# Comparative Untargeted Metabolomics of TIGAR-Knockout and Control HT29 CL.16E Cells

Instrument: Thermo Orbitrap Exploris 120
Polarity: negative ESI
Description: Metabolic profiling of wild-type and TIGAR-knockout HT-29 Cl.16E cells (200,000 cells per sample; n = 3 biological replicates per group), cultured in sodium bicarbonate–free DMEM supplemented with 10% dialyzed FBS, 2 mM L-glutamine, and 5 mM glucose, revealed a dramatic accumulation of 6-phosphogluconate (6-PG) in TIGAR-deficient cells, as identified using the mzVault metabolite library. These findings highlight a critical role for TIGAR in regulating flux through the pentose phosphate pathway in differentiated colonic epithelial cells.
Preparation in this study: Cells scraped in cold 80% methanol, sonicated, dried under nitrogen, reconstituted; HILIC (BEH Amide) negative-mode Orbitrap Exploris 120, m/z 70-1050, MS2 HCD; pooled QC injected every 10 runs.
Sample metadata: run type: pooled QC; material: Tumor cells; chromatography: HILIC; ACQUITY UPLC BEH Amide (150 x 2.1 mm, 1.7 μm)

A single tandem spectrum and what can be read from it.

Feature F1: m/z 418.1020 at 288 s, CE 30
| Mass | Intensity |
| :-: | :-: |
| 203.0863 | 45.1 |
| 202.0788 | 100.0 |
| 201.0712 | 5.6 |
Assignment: Ranked ion formulas (unconfirmed): C15H21N3O9P- 0.44. The spectrum may be mixed.
